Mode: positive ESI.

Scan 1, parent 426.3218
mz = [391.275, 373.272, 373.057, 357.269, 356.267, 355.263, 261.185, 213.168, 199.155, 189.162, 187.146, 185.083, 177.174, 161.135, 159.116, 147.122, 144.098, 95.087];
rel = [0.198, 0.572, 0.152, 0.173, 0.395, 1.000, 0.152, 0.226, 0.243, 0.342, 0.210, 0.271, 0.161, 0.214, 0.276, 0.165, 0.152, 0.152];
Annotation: Composition C24H44NO5+; not identified further. tR 5.3 min.

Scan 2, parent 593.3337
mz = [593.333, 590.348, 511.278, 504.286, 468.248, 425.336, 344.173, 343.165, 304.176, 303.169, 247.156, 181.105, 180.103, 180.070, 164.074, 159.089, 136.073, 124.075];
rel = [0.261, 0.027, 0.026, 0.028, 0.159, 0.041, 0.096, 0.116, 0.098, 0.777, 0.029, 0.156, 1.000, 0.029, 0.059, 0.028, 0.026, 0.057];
ion = ["C33H45N4O6+ precursor", "", "", "", "C26H34N3O5+ loss of C7H11NO", "", "", "C19H23N2O4+", "C14H26NO6+", "", "", "", "C10H14NO2+", "", "", "", "", "C7H10NO+"]
Annotation: [M+H]+ of C33H44N4O6; a weak lead is Urobilinogen, CCC1=C(C)C(Cc2[nH]c(Cc3[nH]c(CC4NC(=O)C(C)=C4CC)c(C)c3CCC(=O)O)c(CCC(=O)O)c2C)NC1=O or something close to it. Likely class: Tetrapyrroles and derivatives. tR 5.4 min.
Candidates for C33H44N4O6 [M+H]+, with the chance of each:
Urobilinogen, CCC1=C(C)C(Cc2[nH]c(Cc3[nH]c(CC4NC(=O)C(C)=C4CC)c(C)c3CCC(=O)O)c(CCC(=O)O)c2C)NC1=O 37%
CCC1=C(C)C(Cc2[nH]c(Cc3[nH]c(CC4NC(=O)C(CC)=C4C)c(C)c3CCC(=O)O)c(CCC(=O)O)c2C)NC1=O 14%
none of these 49%

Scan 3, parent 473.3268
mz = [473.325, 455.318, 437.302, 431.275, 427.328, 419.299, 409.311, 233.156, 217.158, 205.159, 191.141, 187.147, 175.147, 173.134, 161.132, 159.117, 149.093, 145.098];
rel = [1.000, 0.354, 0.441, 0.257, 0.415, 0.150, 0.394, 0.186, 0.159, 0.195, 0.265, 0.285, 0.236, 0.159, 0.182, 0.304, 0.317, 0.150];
ion = ["C29H45O5+ precursor", "C29H43O4+ loss of H2O", "C29H41O3+ loss of 2 H2O", "", "", "", "C28H41O2+ loss of CH2O2 + H2O", "C15H21O2+", "C15H21O+", "C14H21O+", "", "C14H19+", "C13H19+", "C13H17+", "C12H17+", "C12H15+", "", ""]
Annotation: C29H45O5+; most likely C29H44O5 as [M+H]+. No structure assigned. tR 5.3 min.

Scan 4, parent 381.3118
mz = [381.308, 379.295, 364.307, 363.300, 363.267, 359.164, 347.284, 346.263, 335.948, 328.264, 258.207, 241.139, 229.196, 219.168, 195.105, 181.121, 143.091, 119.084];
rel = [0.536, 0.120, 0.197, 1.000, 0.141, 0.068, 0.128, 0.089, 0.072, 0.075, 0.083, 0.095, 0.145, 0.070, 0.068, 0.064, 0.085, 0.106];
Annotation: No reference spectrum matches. Ranked ion formulas (unconfirmed): C22H41N2O3+ (52% of fragment height). Top candidate: [M+H]+ of C22H40N2O3. Assuming C22H41N2O3+: peaks explained: 363.300 C22H39N2O2+, 328.264 C22H34NO+, 258.207 C14H28NO3+. Mass differences fit H2O to 363.300. tR 5.1 min.

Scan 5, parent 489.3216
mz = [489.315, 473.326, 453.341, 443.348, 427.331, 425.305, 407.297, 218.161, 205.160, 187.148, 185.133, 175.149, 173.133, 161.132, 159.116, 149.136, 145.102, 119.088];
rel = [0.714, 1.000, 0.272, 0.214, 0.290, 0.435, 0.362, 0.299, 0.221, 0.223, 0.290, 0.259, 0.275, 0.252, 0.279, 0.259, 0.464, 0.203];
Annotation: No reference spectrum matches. No confident formula. Mass differences fit CH2O2 + H2O to 425.305. Small ions: 173.133 C13H17+, 145.102 C11H13+. tR 5.2 min.

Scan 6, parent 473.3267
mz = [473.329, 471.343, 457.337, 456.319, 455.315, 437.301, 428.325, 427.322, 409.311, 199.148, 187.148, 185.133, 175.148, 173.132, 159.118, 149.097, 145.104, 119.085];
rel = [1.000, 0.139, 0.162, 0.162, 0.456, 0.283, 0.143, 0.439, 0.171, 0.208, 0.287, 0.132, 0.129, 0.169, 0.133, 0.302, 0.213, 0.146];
ion = ["C29H45O5+ precursor", "", "", "", "C29H43O4+ loss of H2O", "", "", "C28H43O3+ loss of CH2O2", "C28H41O2+ loss of CH2O2 + H2O", "C15H19+", "C14H19+", "C14H17+", "C13H19+", "C13H17+", "C12H15+", "C10H13O+", "", "C9H11+"]
Annotation: C29H45O5+; most likely C29H44O5 as [M+H]+. No structure assigned. tR 5.2 min.

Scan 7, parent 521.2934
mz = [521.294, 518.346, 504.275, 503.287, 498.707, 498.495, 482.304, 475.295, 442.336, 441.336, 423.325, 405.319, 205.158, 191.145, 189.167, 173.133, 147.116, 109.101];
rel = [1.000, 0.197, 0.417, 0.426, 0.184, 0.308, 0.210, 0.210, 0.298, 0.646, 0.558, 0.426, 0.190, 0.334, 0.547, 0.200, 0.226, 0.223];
ion = ["C29H45O6S+ precursor", "", "", "C29H43O5S+ loss of H2O", "", "", "", "", "", "C29H45O3+ loss of SO3", "C29H43O2+ loss of H2O4S", "C26H45OS+ loss of C3O5", "C14H21O+", "C10H23OS+", "C11H25S+", "C13H17+", "C11H15+", "C8H13+"]
Annotation: Best ion formula, uncertain: C29H45O6S+. tR 5.0 min.

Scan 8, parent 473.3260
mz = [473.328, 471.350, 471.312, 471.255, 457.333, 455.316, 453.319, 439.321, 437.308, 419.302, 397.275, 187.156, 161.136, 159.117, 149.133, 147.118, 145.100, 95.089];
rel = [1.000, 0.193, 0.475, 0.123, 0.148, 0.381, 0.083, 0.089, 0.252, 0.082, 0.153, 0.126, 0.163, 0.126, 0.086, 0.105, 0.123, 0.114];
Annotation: Best ion formula, uncertain: C29H45O5+. tR 5.1 min.

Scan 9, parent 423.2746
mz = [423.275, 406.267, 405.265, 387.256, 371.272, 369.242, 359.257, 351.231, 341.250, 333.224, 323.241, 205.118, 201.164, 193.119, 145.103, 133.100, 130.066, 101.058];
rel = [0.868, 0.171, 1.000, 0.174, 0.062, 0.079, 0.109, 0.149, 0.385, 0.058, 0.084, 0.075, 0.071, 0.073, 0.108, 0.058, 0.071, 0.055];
ion = ["C24H39O6+ precursor", "", "C24H37O5+ loss of H2O", "C24H35O4+ loss of 2 H2O", "", "C24H33O3+ loss of 3 H2O", "C23H35O3+ loss of CH2O2 + H2O", "C24H31O2+ loss of H8O4", "C23H33O2+ loss of CH6O4", "C24H29O+ loss of H10O5", "C16H35O6+ loss of C8H4", "", "C15H21+", "", "", "C10H13+", "", ""]
Annotation: C24H39O6+; most likely C24H38O6 as [M+H]+. No structure assigned. tR 5.1 min.

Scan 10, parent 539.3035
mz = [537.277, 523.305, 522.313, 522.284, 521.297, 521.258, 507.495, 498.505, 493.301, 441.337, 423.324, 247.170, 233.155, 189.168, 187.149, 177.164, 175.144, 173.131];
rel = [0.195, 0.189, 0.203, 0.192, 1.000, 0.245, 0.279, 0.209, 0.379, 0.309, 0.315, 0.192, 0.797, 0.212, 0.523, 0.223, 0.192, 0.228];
ion = ["", "", "", "", "C29H45O6S+ loss of H2O", "", "", "", "C28H45O5S+ loss of CH2O2", "C29H45O3+ loss of H2O4S", "", "C16H23O2+", "C15H21O2+", "C11H25S+", "C14H19+", "C13H21+", "", ""]
Annotation: Best ion formula, uncertain: C29H47O7S+. tR 5.2 min.

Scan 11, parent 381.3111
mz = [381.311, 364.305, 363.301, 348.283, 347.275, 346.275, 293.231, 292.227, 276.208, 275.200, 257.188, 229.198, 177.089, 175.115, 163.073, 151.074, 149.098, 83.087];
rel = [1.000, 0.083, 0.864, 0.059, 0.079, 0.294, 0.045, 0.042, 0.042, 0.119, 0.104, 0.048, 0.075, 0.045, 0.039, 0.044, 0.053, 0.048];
ion = ["C22H41N2O3+ precursor", "", "C22H39N2O2+ loss of H2O", "", "", "C22H36NO2+ loss of H2O + NH3", "", "C18H30NO2+ loss of C4H11NO", "", "", "C13H25N2O3+ loss of C9H16", "", "", "", "", "", "", ""]
Annotation: C22H41N2O3+; most likely C22H40N2O3 as [M+H]+. No structure assigned. tR 5.1 min.

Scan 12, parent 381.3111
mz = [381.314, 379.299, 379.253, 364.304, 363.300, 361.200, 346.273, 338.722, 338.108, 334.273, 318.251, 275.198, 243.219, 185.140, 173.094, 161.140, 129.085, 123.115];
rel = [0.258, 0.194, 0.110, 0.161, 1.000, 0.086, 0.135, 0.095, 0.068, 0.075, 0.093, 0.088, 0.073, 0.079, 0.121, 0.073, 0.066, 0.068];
ion = ["C22H41N2O3+ precursor", "", "", "", "C22H39N2O2+ loss of H2O", "", "C22H36NO2+ loss of H2O + NH3", "", "", "C21H36NO2+ loss of CH5NO", "", "", "", "", "", "", "", ""]
Annotation: Best ion formula, uncertain: C22H41N2O3+. tR 5.0 min.

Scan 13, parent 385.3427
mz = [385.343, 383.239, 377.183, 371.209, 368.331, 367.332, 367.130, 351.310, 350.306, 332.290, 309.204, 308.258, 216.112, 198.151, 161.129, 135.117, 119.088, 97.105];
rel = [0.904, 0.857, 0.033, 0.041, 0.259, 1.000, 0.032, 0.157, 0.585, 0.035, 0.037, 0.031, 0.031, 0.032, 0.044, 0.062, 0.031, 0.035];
ion = ["C22H45N2O3+ precursor", "", "", "", "", "C22H43N2O2+ loss of H2O", "", "", "C22H40NO2+ loss of H2O + NH3", "", "", "", "", "", "C7H17N2O2+", "C10H15+", "", ""]
Annotation: Best ion formula, uncertain: C22H45N2O3+. tR 5.3 min.

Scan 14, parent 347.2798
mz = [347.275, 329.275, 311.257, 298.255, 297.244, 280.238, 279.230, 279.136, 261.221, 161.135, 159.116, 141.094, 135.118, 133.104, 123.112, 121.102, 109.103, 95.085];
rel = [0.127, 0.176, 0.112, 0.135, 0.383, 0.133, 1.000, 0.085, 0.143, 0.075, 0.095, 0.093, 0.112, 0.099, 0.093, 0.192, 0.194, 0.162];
ion = ["C19H39O5+ precursor", "", "C19H35O3+ loss of 2 H2O", "", "C18H33O3+ loss of CH6O2", "", "C18H31O2+ loss of CH8O3", "", "C18H29O+ loss of CH10O4", "", "C12H15+ loss of C7H24O5", "", "C10H15+", "", "", "C9H13+", "", "C7H11+"]
Annotation: Best ion formula, uncertain: C19H39O5+. tR 5.4 min.
Candidates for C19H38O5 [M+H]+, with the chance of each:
methyl 9,10,18-trihydroxyoctadecanoate, COC(=O)CCCCCCCC(O)C(O)CCCCCCCCO 13%
methyl (9S,12S,13S)-9,12,13-trihydroxyoctadecanoate, CCCCCC(O)C(O)CCC(O)CCCCCCCC(=O)OC 11%
methyl 9,10,12-trihydroxyoctadecanoate, CCCCCCC(O)CC(O)C(O)CCCCCCCC(=O)OC 10%
methyl 9,10,11-trihydroxyoctadecanoate, CCCCCCCC(O)C(O)C(O)CCCCCCCC(=O)OC 7%
methyl 11,12,13-trihydroxyoctadecanoate, CCCCCC(O)C(O)C(O)CCCCCCCCCC(=O)OC 6%
none of these 53%

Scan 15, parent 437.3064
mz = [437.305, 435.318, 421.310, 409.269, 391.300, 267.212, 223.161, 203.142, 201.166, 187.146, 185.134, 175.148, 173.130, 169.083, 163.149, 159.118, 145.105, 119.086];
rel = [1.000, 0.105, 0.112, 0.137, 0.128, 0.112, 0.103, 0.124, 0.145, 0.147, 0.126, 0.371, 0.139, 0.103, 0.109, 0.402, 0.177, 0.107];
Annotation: Best ion formula, uncertain: C29H41O3+. tR 5.2 min.

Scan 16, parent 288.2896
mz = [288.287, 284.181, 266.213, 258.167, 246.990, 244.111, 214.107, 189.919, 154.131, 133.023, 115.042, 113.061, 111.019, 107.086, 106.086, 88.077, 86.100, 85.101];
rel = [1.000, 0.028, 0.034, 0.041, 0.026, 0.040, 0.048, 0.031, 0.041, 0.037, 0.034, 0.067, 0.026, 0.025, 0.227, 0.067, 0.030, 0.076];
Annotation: Composition C17H38NO2+; not identified further. tR 5.4 min.

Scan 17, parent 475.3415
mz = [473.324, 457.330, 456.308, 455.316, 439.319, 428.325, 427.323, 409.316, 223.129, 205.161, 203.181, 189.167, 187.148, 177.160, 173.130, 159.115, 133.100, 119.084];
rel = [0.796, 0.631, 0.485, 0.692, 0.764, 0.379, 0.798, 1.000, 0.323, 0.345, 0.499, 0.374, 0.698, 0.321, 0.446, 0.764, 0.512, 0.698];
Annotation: Composition C29H47O5+; not identified further. tR 5.4 min.

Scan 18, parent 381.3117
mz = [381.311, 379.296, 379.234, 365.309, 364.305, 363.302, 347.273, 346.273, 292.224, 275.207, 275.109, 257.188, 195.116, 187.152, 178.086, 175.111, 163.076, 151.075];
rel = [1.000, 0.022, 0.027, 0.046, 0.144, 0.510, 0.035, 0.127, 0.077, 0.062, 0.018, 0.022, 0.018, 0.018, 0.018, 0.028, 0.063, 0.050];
ion = ["C22H41N2O3+ precursor", "", "", "", "", "C22H39N2O2+ loss of H2O", "", "C22H36NO2+ loss of H2O + NH3", "", "", "", "C13H25N2O3+ loss of C9H16", "", "", "", "C12H15O+", "C10H11O2+", "C9H11O2+"]
Annotation: Best ion formula, uncertain: C22H41N2O3+. tR 5.2 min.

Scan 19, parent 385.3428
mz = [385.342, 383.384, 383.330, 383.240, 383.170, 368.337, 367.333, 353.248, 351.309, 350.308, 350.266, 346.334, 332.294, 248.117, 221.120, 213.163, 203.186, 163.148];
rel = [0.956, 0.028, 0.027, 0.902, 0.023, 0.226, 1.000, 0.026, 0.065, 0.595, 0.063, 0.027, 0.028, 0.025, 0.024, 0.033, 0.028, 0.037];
ion = ["C22H45N2O3+ precursor", "", "", "", "", "", "C22H43N2O2+ loss of H2O", "", "", "C22H40NO2+ loss of H2O + NH3", "", "", "", "", "", "", "", ""]
Annotation: Best ion formula, uncertain: C22H45N2O3+. tR 5.3 min.

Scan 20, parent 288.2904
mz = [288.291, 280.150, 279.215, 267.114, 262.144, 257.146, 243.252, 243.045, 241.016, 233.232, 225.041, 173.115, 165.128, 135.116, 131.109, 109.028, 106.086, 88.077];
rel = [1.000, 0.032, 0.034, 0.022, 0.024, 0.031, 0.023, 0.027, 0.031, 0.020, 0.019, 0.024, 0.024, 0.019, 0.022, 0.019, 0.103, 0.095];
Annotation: Composition C17H38NO2+; not identified further. tR 5.4 min.

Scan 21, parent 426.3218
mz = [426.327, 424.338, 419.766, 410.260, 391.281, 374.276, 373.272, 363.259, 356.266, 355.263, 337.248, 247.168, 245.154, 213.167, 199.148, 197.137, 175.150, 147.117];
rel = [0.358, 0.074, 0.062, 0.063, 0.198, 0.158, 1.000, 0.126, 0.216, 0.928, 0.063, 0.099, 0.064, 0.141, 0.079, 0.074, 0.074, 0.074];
ion = ["", "", "", "", "", "", "C24H37O3+ loss of 2 H2O + NH3", "", "", "C24H35O2+ loss of H9NO3", "", "", "", "", "C15H19+", "", "", "C11H15+"]
Annotation: [M+NH4]+ of C24H40O5; a weak lead is cholic acid, CC(CCC(=O)O)C1CCC2C3C(O)CC4CC(O)CCC4(C)C3CC(O)C12C or something close to it. A better scan would help confirm this. tR 5.3 min.
Candidates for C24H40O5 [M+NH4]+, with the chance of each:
Muricholic acid, CC(CCC(=O)O)C1CCC2C3C(O)C(O)C4CC(O)CCC4(C)C3CCC12C 23%
1,3,12-Trihydroxycholan-24-oic acid, CC(CCC(=O)O)C1CCC2C3CCC4CC(O)CC(O)C4(C)C3CC(O)C12C 5%
cholic acid, CC(CCC(=O)O)C1CCC2C3C(O)CC4CC(O)CCC4(C)C3CC(O)C12C 4%
1beta,3alpha,7alpha-Trihydroxy-5beta-cholan-24-oic Acid, CC(CCC(=O)O)C1CCC2C3C(O)CC4CC(O)CC(O)C4(C)C3CCC12C 3%
none of these 65%

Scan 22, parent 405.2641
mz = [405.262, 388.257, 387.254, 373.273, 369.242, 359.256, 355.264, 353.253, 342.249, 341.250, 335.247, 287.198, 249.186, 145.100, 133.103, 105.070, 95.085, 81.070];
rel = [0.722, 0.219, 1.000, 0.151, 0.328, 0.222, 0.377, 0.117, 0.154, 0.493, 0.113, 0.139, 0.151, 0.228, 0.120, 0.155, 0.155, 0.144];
ion = ["C24H37O5+ precursor", "", "C24H35O4+ loss of H2O", "", "C24H33O3+ loss of 2 H2O", "C23H35O3+ loss of CH2O2", "", "", "", "C23H33O2+ loss of CH2O2 + H2O", "", "", "C16H25O2+ loss of C8H12O3", "", "", "C8H9+", "C7H11+", "C6H9+"]
Annotation: C24H37O5+; most likely C24H36O5 as [M+H]+. No structure assigned. tR 5.1 min.

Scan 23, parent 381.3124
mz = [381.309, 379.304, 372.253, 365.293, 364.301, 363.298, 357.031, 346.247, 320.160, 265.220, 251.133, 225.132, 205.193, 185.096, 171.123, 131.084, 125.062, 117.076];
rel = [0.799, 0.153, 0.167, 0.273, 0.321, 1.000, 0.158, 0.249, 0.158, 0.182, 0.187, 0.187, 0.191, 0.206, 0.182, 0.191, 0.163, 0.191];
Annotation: Best ion formula, uncertain: C22H41N2O3+. A better scan would help confirm this. Some main peaks are unassigned, so the spectrum may be mixed. tR 5.1 min.

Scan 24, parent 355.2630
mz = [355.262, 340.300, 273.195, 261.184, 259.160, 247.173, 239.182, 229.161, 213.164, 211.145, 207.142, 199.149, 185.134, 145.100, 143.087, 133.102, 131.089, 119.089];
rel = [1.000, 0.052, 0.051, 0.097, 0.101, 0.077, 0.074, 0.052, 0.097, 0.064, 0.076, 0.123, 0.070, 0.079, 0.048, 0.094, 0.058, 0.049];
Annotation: Best ion formula, uncertain: C24H35O2+. May be an in-source fragment. tR 5.3 min.

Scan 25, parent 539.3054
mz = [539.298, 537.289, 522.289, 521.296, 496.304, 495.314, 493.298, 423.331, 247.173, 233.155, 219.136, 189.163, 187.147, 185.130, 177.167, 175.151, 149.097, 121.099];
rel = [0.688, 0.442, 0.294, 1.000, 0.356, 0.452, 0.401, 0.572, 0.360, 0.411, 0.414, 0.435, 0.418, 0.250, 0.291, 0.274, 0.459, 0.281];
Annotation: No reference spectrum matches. No confident formula. Mass differences fit H2O to 521.296, CO2 to 495.314, CH2O2 to 493.298. tR 5.2 min.

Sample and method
Organism or sample type: Mus musculus
Mass spectrometer: Bruker impact HD (Q-TOF)
Preparation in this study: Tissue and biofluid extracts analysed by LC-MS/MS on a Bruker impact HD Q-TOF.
This injection: time: embryonic day 17.5; treatment: poly(I:C) (maternal immune stimulation)
Title: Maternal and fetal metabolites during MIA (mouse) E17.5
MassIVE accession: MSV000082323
